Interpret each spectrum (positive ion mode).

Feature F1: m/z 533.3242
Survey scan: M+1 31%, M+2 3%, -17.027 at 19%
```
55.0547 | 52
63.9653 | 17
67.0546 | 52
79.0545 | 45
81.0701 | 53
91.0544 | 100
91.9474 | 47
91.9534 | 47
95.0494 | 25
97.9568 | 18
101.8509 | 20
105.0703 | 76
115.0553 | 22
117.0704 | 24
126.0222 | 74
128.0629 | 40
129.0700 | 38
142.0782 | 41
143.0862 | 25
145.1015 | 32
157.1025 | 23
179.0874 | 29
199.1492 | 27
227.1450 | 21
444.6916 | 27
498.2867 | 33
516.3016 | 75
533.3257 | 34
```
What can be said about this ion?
Precursor loses NH3 to 516.3016. Main product ions: 516.3016 C26H46NO7S+, 105.0703 C8H9+, 91.0544 C7H7+. [M+NH4]+ of C26H45NO7S; probably Taurocholic acid, CC(CCC(=O)NCCS(=O)(=O)O)C1CCC2C3C(O)CC4CC(O)CCC4(C)C3CC(O)C12C or a near isomer. (p = 0.71). RT = 6.9 min CE 53.
Structure candidates for C26H45NO7S [M+NH4]+, most likely first: CC(CCC(=O)O)C1CCC2C3C(O)CC4CC(NCCS(=O)(=O)O)CCC4(C)C3CC(O)C12C 6%; Taurocholic acid, CC(CCC(=O)NCCS(=O)(=O)O)C1CCC2C3C(O)CC4CC(O)CCC4(C)C3CC(O)C12C 4%; taurohyocholic acid, CC(CCC(=O)NCCS(=O)(=O)O)C1CCC2C3C(O)C(O)C4CC(O)CCC4(C)C3CCC12C 3%; other 87%

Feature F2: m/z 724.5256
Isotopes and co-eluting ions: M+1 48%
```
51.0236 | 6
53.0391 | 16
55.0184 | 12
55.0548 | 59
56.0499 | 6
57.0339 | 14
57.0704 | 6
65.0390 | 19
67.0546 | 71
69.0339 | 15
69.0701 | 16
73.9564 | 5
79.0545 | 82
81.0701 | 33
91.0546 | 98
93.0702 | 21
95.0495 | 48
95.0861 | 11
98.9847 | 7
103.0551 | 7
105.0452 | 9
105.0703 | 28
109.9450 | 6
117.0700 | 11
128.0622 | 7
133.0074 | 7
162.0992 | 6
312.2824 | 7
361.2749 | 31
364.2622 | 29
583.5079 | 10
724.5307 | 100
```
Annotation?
Precursor loses C2H8NO4P to 583.5079. Assigned ions: 91.0546 C7H7+, 79.0545 C6H7+. C41H75NO7P+; most likely C41H74NO7P as [M+H]+. No structure assigned. Class: Glycerophospholipids. (p = 0.95). RT = 6.9 min CE 53.

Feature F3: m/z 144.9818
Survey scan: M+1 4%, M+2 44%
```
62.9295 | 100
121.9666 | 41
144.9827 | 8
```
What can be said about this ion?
Reads as inorganic or metal-containing ion. This scan alone may not settle the call. (p = 0.78). RT = 6.9 min CE 53.

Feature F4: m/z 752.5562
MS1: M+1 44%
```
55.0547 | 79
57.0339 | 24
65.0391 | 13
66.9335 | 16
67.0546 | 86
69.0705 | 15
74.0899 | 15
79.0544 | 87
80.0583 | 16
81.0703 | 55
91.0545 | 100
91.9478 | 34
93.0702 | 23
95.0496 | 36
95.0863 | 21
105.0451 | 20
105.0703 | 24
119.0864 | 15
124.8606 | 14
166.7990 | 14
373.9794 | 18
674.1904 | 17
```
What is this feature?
The ion is C43H79NO7P+. Class: Glycerophospholipids. This scan alone may not settle the call. (p = 0.95). RT = 6.9 min CE 53.

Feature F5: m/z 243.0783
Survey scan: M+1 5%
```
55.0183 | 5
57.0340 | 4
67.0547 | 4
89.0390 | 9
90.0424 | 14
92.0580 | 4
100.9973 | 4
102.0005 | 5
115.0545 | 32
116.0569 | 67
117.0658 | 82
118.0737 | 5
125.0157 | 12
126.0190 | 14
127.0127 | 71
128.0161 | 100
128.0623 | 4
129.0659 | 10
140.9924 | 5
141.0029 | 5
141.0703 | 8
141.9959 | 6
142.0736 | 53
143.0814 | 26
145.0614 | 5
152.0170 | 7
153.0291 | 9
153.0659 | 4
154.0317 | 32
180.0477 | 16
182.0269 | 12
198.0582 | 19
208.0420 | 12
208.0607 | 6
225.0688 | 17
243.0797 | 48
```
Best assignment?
Precursor loses H2O to 225.0688, H2O + NH3 to 208.0420, CH3NO to 198.0582. RT = 7.0 min CE 53.

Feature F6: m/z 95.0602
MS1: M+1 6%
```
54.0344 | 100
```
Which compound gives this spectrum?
The ion is C5H7N2+. This scan alone may not settle the call. (p = 0.98). RT = 7.0 min CE 53.

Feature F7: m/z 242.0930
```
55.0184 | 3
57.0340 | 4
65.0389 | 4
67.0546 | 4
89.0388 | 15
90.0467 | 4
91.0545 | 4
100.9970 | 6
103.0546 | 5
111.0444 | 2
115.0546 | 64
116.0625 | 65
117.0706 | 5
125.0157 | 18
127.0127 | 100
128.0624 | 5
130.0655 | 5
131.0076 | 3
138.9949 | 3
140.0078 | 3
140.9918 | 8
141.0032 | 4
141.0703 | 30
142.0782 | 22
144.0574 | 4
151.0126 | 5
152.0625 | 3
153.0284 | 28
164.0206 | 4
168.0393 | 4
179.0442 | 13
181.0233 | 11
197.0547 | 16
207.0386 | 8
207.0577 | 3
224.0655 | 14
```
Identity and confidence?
No annotation. The spectrum may be mixed. RT = 7.0 min CE 53.

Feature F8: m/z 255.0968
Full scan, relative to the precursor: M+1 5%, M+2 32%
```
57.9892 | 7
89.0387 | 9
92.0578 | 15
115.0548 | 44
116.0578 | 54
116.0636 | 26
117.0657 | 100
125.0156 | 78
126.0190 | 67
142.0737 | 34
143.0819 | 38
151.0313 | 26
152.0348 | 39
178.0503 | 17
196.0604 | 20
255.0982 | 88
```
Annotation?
The ion is C13H17ClNO2+. What was isolated is the M+1 isotope of that ion. RT = 7.0 min CE 53.

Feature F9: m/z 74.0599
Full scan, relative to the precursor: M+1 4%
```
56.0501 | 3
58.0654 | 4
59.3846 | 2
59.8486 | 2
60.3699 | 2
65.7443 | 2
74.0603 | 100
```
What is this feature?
Precursor loses H2O to 56.0501. The ion is C3H8NO+. This scan alone may not settle the call. RT = 7.0 min CE 53.

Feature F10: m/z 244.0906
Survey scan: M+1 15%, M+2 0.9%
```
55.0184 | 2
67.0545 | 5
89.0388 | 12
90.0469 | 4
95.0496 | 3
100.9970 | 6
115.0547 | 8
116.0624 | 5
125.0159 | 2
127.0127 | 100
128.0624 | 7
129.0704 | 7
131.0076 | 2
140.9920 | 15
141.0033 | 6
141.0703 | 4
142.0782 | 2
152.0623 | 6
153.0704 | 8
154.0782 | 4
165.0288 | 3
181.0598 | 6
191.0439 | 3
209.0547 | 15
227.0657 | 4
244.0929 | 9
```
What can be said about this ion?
Precursor loses H2O + NH3 to 209.0547. RT = 7.0 min CE 53.

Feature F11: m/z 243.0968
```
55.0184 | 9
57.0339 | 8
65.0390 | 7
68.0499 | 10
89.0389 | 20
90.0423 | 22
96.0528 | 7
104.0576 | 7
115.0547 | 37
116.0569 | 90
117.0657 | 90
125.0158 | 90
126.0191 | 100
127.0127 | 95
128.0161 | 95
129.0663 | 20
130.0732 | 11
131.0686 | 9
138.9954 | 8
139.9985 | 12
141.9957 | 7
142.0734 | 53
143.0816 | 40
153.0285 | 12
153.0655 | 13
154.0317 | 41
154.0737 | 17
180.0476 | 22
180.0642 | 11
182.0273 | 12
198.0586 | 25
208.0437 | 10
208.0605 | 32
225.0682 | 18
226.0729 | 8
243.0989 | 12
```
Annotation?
Precursor loses H2O + NH3 to 208.0605. The spectrum may be mixed. RT = 7.0 min CE 53.

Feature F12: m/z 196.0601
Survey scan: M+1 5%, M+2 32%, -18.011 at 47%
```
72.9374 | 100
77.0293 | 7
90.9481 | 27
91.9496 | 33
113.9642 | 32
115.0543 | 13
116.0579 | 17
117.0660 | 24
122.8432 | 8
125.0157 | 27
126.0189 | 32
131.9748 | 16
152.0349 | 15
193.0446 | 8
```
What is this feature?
The ion is C11H12ClO+. What was isolated is the M+1 isotope of that ion. RT = 7.0 min CE 53.

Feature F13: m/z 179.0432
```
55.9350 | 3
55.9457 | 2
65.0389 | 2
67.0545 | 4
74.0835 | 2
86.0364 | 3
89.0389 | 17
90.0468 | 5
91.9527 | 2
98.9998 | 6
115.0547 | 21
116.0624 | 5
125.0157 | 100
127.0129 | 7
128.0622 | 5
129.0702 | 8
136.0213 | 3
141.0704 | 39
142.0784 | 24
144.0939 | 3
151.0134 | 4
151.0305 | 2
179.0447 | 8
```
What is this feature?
Tentative composition C11H10Cl+. What was isolated is the M+2 isotope of that ion. (p = 0.89) The spectrum may be mixed. RT = 7.1 min CE 53.

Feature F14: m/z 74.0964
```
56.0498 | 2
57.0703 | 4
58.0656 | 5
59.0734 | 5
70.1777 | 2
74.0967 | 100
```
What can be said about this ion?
Precursor loses NH3 to 57.0703. Assigned ions: 58.0656 C3H8N+, 57.0703 C4H9+. The ion is C4H12N+. Class: Organonitrogen compounds. (p = 1.00) The spectrum may be mixed. RT = 7.2 min CE 53.
Structure candidates, most likely first: Tetramethylammonium, C[N+](C)(C)C as [M]+ 30%; N,N-Dimethylethylamine, CCN(C)C as [M+H]+ 9%; other 61%

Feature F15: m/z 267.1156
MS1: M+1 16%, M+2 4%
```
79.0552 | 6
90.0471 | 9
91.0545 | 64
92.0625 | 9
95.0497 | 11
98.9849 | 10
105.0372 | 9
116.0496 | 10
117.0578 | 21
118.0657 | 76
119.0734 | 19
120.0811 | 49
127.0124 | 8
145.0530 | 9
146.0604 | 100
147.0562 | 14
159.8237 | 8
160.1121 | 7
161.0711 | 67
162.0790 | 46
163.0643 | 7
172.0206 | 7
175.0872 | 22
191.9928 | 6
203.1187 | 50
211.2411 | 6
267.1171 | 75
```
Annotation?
Candidate ion formulas, none certain: C13H19N2O2S+ (score 0.85, explains 91%). Top candidate: [M+H]+ of C13H18N2O2S. RT = 7.2 min CE 53.

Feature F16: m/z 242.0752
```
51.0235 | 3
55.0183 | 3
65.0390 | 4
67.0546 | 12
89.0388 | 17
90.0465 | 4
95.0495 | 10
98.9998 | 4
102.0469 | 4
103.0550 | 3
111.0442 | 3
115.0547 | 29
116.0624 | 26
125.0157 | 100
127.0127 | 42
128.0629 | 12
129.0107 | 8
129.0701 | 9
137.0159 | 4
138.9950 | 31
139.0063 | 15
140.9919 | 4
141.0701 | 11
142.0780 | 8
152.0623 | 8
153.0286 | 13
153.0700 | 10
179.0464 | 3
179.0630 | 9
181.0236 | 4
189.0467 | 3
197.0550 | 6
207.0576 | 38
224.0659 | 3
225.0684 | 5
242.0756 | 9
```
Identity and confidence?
The ion is C12H15ClNO2+. What was isolated is the M+2 isotope of that ion. (p = 0.97) The spectrum may be mixed. RT = 7.2 min CE 53.

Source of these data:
Species: Rattus norvegicus
Instrument: Thermo Q Exactive Orbitrap
Preparation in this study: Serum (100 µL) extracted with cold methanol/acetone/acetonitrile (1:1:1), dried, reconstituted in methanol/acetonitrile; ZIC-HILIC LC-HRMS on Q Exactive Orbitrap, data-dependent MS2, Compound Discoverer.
This injection: time: 3 weeks treatment; health: chronic social isolation (depression model); treatment: vehicle (saline); material: serum; group: Chronic social isolation
Data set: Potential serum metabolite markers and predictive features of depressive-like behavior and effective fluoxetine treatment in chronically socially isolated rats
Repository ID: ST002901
